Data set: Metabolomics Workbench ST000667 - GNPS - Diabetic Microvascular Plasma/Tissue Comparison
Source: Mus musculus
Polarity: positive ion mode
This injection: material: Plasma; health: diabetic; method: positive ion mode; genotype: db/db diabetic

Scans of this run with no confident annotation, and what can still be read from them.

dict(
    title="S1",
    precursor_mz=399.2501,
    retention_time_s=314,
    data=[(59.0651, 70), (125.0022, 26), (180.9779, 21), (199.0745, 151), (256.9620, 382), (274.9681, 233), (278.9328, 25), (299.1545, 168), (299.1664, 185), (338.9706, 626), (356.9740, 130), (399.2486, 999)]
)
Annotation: Ion formula probably C18H40O7P+. Much of the strong signal is not assigned to this ion.

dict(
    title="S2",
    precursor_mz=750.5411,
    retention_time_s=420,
    data=[(81.0717, 10), (133.1034, 8), (184.0681, 9), (186.0774, 9), (307.2942, 12), (337.2744, 8), (341.3096, 16), (359.2577, 245, "C23H35O3+"), (361.2732, 13, "C23H37O3+"), (364.2616, 22), (387.2927, 45, "C28H37N+•"), (392.2904, 140, "C20H43NO4P+"), (482.2530, 37), (603.5364, 261, "C39H71O4+"), (609.5214, 108), (609.5509, 32), (750.5384, 999, "precursor")]
)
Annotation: Tentatively the lipid PE O-38:6 (C43H76NO7P, [M+H]+). (p = 0.58)

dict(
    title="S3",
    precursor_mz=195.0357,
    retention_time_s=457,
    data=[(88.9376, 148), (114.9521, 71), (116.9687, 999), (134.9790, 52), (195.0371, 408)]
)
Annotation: Composition C13H8P+; not identified further. May be an in-source fragment. Much of the strong signal is not assigned to this ion.

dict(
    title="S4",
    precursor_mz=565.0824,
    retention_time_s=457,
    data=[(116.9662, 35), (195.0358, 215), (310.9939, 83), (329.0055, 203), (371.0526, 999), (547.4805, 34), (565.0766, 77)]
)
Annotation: Formula candidates: C19H28NaO14P2+ (score 0.13, explains 94%).

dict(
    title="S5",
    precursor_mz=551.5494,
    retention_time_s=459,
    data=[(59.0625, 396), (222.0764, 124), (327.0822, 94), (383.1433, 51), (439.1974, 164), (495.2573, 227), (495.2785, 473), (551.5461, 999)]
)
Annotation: Ion formula probably C35H71N2O2+. This ion alone may not settle the call.

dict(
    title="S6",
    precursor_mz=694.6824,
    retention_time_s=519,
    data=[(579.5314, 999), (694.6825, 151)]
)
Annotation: Likely inorganic or metal-containing ion. (p = 0.80)

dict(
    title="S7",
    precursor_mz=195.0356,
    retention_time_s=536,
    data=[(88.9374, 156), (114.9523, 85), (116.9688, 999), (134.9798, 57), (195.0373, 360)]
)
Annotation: Likely inorganic or metal-containing ion. (p = 0.80)

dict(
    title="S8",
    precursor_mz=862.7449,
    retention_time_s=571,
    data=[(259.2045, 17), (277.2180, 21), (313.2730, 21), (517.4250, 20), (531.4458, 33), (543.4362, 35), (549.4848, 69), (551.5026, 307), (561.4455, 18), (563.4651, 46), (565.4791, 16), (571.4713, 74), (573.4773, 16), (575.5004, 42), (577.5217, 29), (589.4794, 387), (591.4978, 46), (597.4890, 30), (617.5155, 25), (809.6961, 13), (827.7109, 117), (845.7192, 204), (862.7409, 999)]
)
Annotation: Neutral losses: NH3 to 845.7192, H2O + NH3 to 827.7109.

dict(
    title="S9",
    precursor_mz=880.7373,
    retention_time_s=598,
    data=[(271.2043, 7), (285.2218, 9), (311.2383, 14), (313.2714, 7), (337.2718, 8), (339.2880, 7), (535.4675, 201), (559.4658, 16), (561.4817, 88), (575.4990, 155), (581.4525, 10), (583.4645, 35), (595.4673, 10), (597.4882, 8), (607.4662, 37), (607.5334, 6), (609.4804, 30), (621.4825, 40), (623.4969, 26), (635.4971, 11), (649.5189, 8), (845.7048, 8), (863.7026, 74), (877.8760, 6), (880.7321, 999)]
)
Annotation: Ion formula probably C56H98NO6+. A better scan would help confirm this.

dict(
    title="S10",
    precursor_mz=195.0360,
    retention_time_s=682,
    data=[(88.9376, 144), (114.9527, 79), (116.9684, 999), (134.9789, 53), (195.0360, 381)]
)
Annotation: Likely inorganic or metal-containing ion. (p = 0.80)

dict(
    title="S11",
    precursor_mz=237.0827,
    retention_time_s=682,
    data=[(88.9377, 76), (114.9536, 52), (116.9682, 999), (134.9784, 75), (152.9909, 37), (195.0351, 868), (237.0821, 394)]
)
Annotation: Probably not a sample metabolite as such: calcium adduct ion, CaC8H21O3S+. (p = 0.93)

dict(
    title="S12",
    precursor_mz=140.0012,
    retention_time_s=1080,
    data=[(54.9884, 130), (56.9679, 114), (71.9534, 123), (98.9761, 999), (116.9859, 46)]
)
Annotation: Likely inorganic or metal-containing ion. (p = 0.80)
